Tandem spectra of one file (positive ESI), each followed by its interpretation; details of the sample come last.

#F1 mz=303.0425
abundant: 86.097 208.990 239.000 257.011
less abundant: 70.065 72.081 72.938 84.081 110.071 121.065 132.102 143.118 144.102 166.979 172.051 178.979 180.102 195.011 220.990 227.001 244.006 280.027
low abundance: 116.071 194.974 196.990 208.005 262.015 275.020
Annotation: Probably not a sample metabolite as such: iron adduct ion, FeC13H15N2O3+. (p = 0.80). Eluted at 155 s.

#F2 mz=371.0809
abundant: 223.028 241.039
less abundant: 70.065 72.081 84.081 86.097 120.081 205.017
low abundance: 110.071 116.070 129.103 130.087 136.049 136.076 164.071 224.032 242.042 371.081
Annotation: Reads as metal adduct ion. A better scan would help confirm this. (p = 0.73). Eluted at 156 s.

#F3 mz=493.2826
abundant: 493.282 [precursor]
less abundant: 70.065 [C4H8N+] 72.081 [C4H10N+] 84.081 [C5H10N+] 86.097 [C5H12N+] 98.097 [C6H12N+] 100.076 [C5H10NO+] 112.112 [C7H14N+] 116.071 [C5H10NO2+] 119.049 [C8H7O+] 120.057 [C8H8O+•] 120.081 [C8H10N+] 129.139 [C7H17N2+] 155.118 [C8H15N2O+] 229.202 [C11H25N4O+] 251.070 [C16H11O3+] 265.086 [C17H13O3+] 464.256 [C27H34N3O4+ (loss of CH3N)]
low abundance: 84.044 [C4H6NO+] 110.071 [C5H8N3+] 114.067 [C4H8N3O+] 129.102 [C6H13N2O+] 136.076 [C8H10NO+] 198.161 [C10H20N3O+] 212.176 [C11H22N3O+] 214.191 [C11H24N3O+] 251.109 476.257
Annotation: Best ion formula, uncertain: C28H37N4O4+. (p = 0.50). Eluted at 156 s.
Ranked candidates for C28H36N4O4 [M+H]+: O=C1C2c3cc(ccc3OC2c2ccc(O)cc2)C2CC(O)=NCCCN1CCCCNCCCN2 21%; something else 79%

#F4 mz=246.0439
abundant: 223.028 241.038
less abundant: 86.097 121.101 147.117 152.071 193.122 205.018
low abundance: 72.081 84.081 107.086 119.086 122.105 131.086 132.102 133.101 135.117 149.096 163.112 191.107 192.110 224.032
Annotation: Small ions: 152.071 C8H10NO2+, 84.081 C5H10N+, 72.081 C4H10N+. Eluted at 157 s.

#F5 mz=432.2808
abundant: 89.060 [C4H9O2+ from *CCOCCO] 133.086 [C6H13O3+ from *CCOCCOCCO]
less abundant: 177.112 [C8H17O4+ from *CCOCCOCCOCCO] 415.254 [C18H39O10+ (loss of NH3)]
low abundance: 70.065 72.081 84.081 86.097 87.044 [C4H7O2+] 90.063 107.070 120.081 131.071 134.089 221.139
Annotation: Likely Nonaethylene glycol, OCCOCCOCCOCCOCCOCCOCCOCCOCCO (C18H38O10, [M+NH4]+). (p = 0.70). Eluted at 157 s.
Ranked candidates for C18H38O10 [M+NH4]+: Nonaethylene glycol, OCCOCCOCCOCCOCCOCCOCCOCCOCCO 70%; something else 30%

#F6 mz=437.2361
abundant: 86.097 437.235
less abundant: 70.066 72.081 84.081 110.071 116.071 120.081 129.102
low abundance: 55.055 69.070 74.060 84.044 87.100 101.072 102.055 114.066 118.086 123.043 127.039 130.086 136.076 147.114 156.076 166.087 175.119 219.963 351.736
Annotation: Small ions: 156.076 C6H10N3O2+, 136.076 C8H10NO+, 127.039 C6H7O3+, 120.081 C8H10N+, 118.086 C5H12NO2+, 116.071 C5H10NO2+, 114.066 C4H8N3O+, 110.071 C5H8N3+, 102.055 C4H8NO2+, 86.097 C5H12N+, 84.081 C5H10N+, 84.044 C4H6NO+, 74.060 C3H8NO+, 72.081 C4H10N+, 70.066 C4H8N+. Eluted at 158 s.

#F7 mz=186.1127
abundant: 126.091 [C7H12NO+ (loss of C2H4O2)]
less abundant: 83.086 [C6H11+] 84.960 123.946 140.107 [C8H14NO+ (loss of CH2O2)] 149.089 163.104 163.941 186.113 [precursor]
low abundance: 55.055 [C4H7+] 55.935 81.070 [C6H9+] 84.045 [C4H6NO+] 84.081 [C5H10N+] 86.097 [C5H12N+] 88.022 90.948 102.971 105.935 109.064 119.975 122.097 [C8H12N+ (loss of CH2O2 + H2O)] 126.055 [C6H8NO2+ (loss of C3H8O)] 127.095 128.951 143.997 146.962 181.951
Annotation: C9H16NO3+; most likely C9H15NO3 as [M+H]+. No structure assigned. (p = 0.75). Eluted at 158 s.

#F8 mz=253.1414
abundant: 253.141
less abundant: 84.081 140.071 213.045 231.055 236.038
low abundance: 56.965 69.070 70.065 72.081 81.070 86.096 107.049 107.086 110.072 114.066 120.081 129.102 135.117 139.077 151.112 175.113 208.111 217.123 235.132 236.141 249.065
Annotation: Small ions: 129.102 C6H13N2O+, 120.081 C8H10N+, 114.066 C4H8N3O+, 86.096 C5H12N+, 84.081 C5H10N+, 81.070 C6H9+, 72.081 C4H10N+, 70.065 C4H8N+, 69.070 C5H9+. Eluted at 159 s.

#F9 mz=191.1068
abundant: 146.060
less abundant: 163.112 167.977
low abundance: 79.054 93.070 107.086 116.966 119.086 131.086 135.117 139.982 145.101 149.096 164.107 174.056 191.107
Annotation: Ion formula C12H15O2+; adduct and structure open. Some main peaks are unassigned, so the spectrum may be mixed. Eluted at 160 s.

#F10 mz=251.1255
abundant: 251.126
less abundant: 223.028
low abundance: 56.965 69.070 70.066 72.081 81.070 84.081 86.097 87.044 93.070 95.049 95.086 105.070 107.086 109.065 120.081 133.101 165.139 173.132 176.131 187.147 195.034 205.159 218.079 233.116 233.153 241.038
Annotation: Losses from the precursor: H2O to 233.116. Small ions: 120.081 C8H10N+, 109.065 C7H9O+, 107.086 C8H11+, 95.086 C7H11+, 95.049 C6H7O+, 93.070 C7H9+, 87.044 C4H7O2+, 86.097 C5H12N+, 84.081 C5H10N+, 81.070 C6H9+, 72.081 C4H10N+, 70.066 C4H8N+, 69.070 C5H9+. Eluted at 161 s.

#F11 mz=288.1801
abundant: 84.081 150.092 [C9H12NO+]
less abundant: 67.055 [C5H7+] 72.081 81.070 [C6H9+] 86.097 105.070 [C8H9+] 114.067 120.081 140.071 269.175
low abundance: 70.066 91.055 [C7H7+] 93.070 [C7H9+] 95.060 95.085 [C7H11+] 107.049 [C7H7O+] 107.086 [C8H11+] 110.072 116.071 119.085 [C9H11+] 121.065 [C8H9O+] 122.060 133.101 [C10H13+] 172.135 179.107 [C11H15O2+] 229.097 270.180
Annotation: Best ion formula, uncertain: C14H26NO5+. This spectrum alone may not be enough to confirm it. (p = 0.67). Eluted at 162 s.

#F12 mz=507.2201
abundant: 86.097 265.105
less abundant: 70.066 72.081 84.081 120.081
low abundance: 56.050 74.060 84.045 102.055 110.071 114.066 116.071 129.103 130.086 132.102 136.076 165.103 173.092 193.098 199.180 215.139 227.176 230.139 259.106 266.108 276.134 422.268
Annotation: Small ions: 165.103 C9H13N2O+, 136.076 C8H10NO+, 129.103 C6H13N2O+, 120.081 C8H10N+, 110.071 C5H8N3+, 86.097 C5H12N+, 84.081 C5H10N+, 72.081 C4H10N+, 70.066 C4H8N+. Eluted at 163 s.

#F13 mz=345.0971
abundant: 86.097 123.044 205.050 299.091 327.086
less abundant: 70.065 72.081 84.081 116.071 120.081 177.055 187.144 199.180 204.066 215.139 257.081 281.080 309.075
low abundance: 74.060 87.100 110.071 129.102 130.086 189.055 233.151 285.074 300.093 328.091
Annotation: Losses from the precursor: H2O to 327.086, CH2O2 to 299.091, CH2O2 + H2O to 281.080. Small ions: 129.102 C6H13N2O+, 123.044 C7H7O2+, 120.081 C8H10N+, 116.071 C5H10NO2+, 110.071 C5H8N3+, 86.097 C5H12N+, 84.081 C5H10N+, 74.060 C3H8NO+, 72.081 C4H10N+, 70.065 C4H8N+. Eluted at 163 s.

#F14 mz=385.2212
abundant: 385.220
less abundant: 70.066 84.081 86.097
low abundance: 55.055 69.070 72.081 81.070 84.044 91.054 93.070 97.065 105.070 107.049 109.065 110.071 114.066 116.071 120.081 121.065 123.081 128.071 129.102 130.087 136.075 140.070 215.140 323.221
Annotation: Small ions: 130.087 C6H12NO2+, 129.102 C6H13N2O+, 128.071 C6H10NO2+, 123.081 C8H11O+, 121.065 C8H9O+, 120.081 C8H10N+, 116.071 C5H10NO2+, 114.066 C4H8N3O+, 110.071 C5H8N3+, 109.065 C7H9O+, 105.070 C8H9+, 97.065 C6H9O+, 93.070 C7H9+, 91.054 C7H7+, 86.097 C5H12N+, 84.081 C5H10N+, 84.044 C4H6NO+, 81.070 C6H9+, 72.081 C4H10N+, 70.066 C4H8N+, 69.070 C5H9+, 55.055 C4H7+. Eluted at 164 s.

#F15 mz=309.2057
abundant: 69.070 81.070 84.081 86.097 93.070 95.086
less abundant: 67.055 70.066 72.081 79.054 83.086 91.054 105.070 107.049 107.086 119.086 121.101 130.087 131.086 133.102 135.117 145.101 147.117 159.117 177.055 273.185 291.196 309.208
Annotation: Losses from the precursor: H2O to 291.196, 2 H2O to 273.185. Small ions: 159.117 C12H15+, 147.117 C11H15+, 145.101 C11H13+, 135.117 C10H15+, 133.102 C10H13+, 131.086 C10H11+, 130.087 C6H12NO2+, 121.101 C9H13+, 119.086 C9H11+, 107.086 C8H11+, 107.049 C7H7O+, 105.070 C8H9+, 95.086 C7H11+, 93.070 C7H9+, 91.054 C7H7+, 86.097 C5H12N+, 84.081 C5H10N+, 83.086 C6H11+, 81.070 C6H9+, 79.054 C6H7+, 72.081 C4H10N+, 70.066 C4H8N+, 69.070 C5H9+, 67.055 C5H7+. Eluted at 164 s.

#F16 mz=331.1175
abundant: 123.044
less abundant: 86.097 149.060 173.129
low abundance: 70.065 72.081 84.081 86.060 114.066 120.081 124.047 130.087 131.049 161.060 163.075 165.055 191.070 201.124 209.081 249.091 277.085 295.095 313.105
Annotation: Small ions: 173.129 C8H17N2O2+, 123.044 C7H7O2+, 86.097 C5H12N+, 84.081 C5H10N+, 70.065 C4H8N+. Eluted at 165 s.

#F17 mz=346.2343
abundant: 86.097 [C5H12N+]
less abundant: 74.060 [C3H8NO+] 132.102 [C6H14NO2+] 142.123 [C8H16NO+] 187.144 [C9H19N2O2+] 215.139 [C10H19N2O3+] 233.150 [C10H21N2O4+]
low abundance: 69.070 70.066 [C4H8N+] 72.081 [C4H10N+] 84.081 [C5H10N+] 87.100 116.071 120.081 123.044 152.107 [C9H14NO+] 169.134 [C9H17N2O+] 180.103 [C10H14NO2+] 185.164 197.129
Annotation: [M+H]+ of C16H31N3O5; a weak lead is Thr-Leu-Ile, CCC(C)C(NC(=O)C(CC(C)C)NC(=O)C(N)C(C)O)C(=O)O or something close to it. (p = 0.52). Eluted at 165 s.
Ranked candidates for C16H31N3O5 [M+H]+: Thr-Ile-Ile, CCC(C)C(NC(=O)C(NC(=O)C(N)C(C)O)C(C)CC)C(=O)O 13%; Thr-Ile-Leu, CCC(C)C(NC(=O)C(N)C(C)O)C(=O)NC(CC(C)C)C(=O)O 7%; Thr-Leu-Ile, CCC(C)C(NC(=O)C(CC(C)C)NC(=O)C(N)C(C)O)C(=O)O 5%; something else 75%

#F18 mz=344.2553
abundant: 86.097 [C5H12N+] 185.165 [C10H21N2O+]
less abundant: 72.081 [C4H10N+] 213.160 [C11H21N2O2+]
low abundance: 69.070 70.066 [C4H8N+] 84.081 [C5H10N+] 87.100 123.044 132.102 186.169 197.129 199.181 245.186 [C12H25N2O3+ (loss of C5H9NO)]
Annotation: [M+H]+ of C17H33N3O4; a weak lead is Val-Leu-Ile, CCC(C)C(NC(=O)C(CC(C)C)NC(=O)C(N)C(C)C)C(=O)O or something close to it. Class: Polypeptides. (p = 0.52). Eluted at 166 s.
Ranked candidates for C17H33N3O4 [M+H]+: Val-Ile-Ile, CCC(C)C(NC(=O)C(NC(=O)C(N)C(C)C)C(C)CC)C(=O)O 6%; Val-Ile-Leu, CCC(C)C(NC(=O)C(N)C(C)C)C(=O)NC(CC(C)C)C(=O)O 4%; Val-Leu-Ile, CCC(C)C(NC(=O)C(CC(C)C)NC(=O)C(N)C(C)C)C(=O)O 3%; something else 87%

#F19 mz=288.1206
abundant: 288.120 [precursor]
less abundant: 84.081 [C5H10N+] 86.097 [C5H12N+]
low abundance: 56.050 [C3H6N+] 70.066 [C4H8N+] 72.081 [C4H10N+] 79.055 [C6H7+] 81.070 [C6H9+] 91.055 [C7H7+] 94.064 95.049 [C6H7O+] 97.065 [C6H9O+] 105.070 [C8H9+] 107.049 [C7H7O+] 107.085 [C8H11+] 110.071 114.066 116.071 [C5H10NO2+] 122.058 [C5H9NNaO+] 131.086 [C10H11+] 147.117 [C11H15+] 171.117 [C13H15+] 178.836 211.133 [C12H19O3+ (loss of C2NNaO)] 235.133 [C14H19O3+ (loss of NNaO)] 241.038 253.145
Annotation: Best ion formula, uncertain: C14H19NNaO4+. (p = 0.80). Eluted at 168 s.
